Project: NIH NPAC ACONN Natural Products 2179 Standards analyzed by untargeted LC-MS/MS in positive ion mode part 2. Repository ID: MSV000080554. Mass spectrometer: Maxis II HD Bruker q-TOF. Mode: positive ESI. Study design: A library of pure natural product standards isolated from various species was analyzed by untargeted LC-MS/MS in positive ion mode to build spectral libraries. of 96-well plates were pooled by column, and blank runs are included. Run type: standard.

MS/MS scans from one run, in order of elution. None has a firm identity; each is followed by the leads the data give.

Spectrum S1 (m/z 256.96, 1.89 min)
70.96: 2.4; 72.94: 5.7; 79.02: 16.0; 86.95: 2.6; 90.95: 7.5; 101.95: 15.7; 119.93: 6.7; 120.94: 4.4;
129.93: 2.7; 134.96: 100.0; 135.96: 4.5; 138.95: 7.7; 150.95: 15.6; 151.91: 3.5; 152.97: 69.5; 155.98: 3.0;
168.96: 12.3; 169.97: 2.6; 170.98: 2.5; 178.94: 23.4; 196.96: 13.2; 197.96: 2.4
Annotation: Reads as inorganic or metal-containing ion.

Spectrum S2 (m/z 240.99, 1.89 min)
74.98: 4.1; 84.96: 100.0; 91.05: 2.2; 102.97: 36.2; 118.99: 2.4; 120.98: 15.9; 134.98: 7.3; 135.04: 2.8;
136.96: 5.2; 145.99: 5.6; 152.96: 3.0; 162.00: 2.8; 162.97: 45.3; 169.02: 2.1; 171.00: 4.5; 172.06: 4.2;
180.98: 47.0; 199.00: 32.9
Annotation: Reads as inorganic or metal-containing ion.

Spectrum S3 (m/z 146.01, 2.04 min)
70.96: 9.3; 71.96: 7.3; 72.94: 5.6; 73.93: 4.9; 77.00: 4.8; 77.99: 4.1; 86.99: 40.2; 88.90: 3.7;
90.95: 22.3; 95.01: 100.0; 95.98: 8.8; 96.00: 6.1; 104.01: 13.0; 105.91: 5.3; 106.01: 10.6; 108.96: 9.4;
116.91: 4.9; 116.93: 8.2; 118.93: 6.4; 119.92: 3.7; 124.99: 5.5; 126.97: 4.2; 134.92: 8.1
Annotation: Reads as inorganic or metal-containing ion. This scan alone may not settle the call.

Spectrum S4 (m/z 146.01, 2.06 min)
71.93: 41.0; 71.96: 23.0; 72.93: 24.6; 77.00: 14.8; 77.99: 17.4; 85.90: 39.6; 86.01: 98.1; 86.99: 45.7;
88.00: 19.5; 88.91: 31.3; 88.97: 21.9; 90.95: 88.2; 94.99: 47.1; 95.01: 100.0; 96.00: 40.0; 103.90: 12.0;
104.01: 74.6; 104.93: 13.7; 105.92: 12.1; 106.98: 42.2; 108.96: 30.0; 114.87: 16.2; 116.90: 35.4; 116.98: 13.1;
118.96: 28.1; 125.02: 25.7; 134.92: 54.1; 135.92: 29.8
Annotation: Reads as inorganic or metal-containing ion. This scan alone may not settle the call.

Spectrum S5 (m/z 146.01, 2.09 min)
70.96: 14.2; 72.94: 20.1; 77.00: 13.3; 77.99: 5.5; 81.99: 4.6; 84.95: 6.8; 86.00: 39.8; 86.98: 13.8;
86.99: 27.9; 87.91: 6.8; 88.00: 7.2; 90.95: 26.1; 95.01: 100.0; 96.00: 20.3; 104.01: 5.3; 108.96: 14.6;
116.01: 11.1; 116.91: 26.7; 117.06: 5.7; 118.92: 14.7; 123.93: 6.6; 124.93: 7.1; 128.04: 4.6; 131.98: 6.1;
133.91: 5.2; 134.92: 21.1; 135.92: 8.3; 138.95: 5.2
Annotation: Reads as inorganic or metal-containing ion. This scan alone may not settle the call.

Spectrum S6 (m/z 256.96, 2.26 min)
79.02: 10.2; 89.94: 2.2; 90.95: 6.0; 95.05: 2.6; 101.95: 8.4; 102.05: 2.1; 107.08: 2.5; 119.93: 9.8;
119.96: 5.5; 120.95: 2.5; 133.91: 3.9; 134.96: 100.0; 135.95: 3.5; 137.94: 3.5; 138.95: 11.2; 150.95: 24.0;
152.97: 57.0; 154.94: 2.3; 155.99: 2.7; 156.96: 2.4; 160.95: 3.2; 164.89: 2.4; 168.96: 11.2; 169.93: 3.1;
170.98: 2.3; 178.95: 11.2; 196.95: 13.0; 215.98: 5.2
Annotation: Reads as inorganic or metal-containing ion.

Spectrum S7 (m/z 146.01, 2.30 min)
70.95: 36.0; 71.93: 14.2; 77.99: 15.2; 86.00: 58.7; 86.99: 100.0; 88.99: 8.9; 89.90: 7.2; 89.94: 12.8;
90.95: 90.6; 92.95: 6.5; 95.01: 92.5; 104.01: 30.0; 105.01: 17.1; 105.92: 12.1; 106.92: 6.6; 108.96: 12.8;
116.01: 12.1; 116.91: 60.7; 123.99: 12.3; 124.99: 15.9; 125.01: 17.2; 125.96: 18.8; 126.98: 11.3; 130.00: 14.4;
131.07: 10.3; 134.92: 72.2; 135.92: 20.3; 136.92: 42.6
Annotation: Reads as inorganic or metal-containing ion. This scan alone may not settle the call.

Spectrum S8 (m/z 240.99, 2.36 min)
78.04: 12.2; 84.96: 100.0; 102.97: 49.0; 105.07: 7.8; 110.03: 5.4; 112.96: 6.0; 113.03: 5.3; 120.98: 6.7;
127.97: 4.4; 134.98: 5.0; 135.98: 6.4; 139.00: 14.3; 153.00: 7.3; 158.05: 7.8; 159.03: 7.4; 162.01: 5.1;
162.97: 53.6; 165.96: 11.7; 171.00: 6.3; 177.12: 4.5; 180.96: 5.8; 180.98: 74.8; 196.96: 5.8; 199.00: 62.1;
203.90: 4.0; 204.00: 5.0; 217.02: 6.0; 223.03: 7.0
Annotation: Reads as inorganic or metal-containing ion.

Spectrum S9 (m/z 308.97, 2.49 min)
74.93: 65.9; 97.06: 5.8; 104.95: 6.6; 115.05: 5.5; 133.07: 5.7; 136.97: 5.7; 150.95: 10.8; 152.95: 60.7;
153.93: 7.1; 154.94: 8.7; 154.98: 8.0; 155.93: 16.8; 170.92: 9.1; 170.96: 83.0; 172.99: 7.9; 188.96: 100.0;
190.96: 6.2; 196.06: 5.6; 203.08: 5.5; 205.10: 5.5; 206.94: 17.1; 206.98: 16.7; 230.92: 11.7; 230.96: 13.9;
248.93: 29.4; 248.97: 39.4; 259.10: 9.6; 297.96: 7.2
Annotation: Reads as inorganic or metal-containing ion. This scan alone may not settle the call.

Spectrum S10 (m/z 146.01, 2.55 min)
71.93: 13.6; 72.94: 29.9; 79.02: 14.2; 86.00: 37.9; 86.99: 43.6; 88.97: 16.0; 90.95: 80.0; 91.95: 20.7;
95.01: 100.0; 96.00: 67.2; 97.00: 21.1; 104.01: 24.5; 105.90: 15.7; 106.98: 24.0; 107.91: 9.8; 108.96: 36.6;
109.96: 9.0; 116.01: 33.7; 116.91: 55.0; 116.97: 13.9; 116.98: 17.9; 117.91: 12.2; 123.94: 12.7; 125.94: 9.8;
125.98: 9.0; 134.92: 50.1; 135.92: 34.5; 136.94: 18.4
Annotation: Reads as inorganic or metal-containing ion. This scan alone may not settle the call.

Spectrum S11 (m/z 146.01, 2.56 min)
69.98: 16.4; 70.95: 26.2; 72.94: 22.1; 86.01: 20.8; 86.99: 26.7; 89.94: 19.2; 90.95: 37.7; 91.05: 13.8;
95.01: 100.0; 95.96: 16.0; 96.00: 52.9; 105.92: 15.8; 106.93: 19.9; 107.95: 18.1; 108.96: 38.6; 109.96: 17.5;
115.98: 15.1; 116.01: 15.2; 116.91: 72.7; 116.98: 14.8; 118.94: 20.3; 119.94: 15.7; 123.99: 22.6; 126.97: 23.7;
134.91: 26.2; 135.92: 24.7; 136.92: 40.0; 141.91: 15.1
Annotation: Reads as inorganic or metal-containing ion. This scan alone may not settle the call.

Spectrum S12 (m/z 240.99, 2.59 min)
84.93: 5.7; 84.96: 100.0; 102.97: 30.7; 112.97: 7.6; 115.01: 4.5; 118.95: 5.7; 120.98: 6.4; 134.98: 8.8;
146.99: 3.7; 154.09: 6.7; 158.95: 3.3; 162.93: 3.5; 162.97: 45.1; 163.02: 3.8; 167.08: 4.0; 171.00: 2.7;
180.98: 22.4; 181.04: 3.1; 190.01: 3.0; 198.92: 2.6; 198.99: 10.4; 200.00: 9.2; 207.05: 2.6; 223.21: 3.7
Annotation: Reads as inorganic or metal-containing ion.

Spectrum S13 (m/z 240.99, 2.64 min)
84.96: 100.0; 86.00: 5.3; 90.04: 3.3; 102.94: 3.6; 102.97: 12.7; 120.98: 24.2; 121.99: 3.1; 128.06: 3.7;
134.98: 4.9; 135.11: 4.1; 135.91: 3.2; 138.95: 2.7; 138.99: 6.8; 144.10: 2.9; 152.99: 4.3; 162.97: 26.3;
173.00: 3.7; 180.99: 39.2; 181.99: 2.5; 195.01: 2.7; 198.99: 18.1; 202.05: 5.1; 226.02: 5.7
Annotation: Reads as inorganic or metal-containing ion.

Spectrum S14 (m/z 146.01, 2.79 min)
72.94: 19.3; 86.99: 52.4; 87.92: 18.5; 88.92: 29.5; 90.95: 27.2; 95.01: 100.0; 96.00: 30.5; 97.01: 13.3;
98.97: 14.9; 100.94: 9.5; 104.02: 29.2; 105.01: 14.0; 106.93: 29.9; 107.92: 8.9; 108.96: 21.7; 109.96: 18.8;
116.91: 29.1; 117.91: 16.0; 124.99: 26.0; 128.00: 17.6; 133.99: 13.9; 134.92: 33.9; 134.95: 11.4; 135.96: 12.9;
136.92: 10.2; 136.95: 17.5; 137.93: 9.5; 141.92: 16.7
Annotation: Reads as inorganic or metal-containing ion. This scan alone may not settle the call.

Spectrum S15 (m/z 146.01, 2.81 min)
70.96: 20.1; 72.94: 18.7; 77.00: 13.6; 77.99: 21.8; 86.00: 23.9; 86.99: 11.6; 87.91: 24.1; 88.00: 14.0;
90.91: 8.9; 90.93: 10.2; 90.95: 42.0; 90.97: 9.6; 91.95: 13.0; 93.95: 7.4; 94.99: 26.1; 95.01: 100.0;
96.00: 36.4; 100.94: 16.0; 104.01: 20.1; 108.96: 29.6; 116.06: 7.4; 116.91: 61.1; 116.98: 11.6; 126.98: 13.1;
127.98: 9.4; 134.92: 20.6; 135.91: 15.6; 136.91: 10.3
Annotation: Reads as inorganic or metal-containing ion. This scan alone may not settle the call.

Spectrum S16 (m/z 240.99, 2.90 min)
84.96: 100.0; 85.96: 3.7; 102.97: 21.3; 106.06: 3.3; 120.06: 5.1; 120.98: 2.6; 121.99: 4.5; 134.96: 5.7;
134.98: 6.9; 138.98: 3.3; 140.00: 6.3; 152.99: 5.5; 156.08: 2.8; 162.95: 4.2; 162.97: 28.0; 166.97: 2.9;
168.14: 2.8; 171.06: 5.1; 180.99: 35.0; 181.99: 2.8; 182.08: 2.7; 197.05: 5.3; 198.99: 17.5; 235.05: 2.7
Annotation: Reads as inorganic or metal-containing ion.

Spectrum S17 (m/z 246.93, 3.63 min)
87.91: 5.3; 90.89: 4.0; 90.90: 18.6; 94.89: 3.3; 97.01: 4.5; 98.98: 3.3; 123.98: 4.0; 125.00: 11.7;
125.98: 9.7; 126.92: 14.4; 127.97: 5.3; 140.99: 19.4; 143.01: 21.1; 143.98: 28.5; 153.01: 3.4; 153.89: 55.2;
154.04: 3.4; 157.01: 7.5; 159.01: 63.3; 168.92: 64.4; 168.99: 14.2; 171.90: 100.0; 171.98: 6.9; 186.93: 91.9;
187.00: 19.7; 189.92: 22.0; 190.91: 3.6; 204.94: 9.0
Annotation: Reads as inorganic or metal-containing ion. This scan alone may not settle the call.

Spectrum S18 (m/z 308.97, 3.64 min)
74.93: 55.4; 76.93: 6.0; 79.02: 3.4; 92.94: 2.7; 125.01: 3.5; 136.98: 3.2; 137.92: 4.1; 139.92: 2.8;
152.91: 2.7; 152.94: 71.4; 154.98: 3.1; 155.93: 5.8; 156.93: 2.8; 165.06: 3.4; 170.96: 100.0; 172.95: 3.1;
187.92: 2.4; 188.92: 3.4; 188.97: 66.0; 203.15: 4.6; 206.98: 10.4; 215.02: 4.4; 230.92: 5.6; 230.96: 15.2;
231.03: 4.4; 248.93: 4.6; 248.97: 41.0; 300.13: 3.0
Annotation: Reads as inorganic or metal-containing ion.

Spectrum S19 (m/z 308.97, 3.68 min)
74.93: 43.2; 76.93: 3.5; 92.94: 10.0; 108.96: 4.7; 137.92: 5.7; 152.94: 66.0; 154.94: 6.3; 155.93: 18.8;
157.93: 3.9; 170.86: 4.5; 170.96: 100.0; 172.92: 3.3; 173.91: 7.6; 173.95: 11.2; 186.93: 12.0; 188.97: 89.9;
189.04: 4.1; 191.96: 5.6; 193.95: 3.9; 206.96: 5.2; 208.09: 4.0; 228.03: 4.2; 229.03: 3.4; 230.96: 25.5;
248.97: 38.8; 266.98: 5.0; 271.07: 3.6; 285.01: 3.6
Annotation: Reads as inorganic or metal-containing ion.
